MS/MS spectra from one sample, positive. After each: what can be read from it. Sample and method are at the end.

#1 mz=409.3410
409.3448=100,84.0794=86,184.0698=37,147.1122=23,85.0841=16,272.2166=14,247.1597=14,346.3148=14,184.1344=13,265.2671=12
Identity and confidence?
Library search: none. No formula scored well. Small ions: 147.1122 C6H15N2O2+. Retention 440 s.

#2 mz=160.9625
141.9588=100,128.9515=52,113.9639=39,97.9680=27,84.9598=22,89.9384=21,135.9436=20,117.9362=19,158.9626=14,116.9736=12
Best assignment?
Likely inorganic or metal-containing ion. Estimated probability 0.80. Retention 901 s.

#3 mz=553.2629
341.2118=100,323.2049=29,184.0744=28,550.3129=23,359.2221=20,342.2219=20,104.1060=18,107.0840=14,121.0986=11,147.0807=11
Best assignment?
Assigned ions: 323.2049 C15H31O7+, 147.0807 C10H11O+. Best ion formula, uncertain: C28H41O11+. Retention 336 s.

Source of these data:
Organism: Homo sapiens
Mass spectrometer: maXis 4G
Preparation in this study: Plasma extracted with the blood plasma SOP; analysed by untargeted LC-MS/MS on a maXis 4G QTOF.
Material: blood plasma
Clinical group: healthy
Title: Nobel twin study blood plasma
Repository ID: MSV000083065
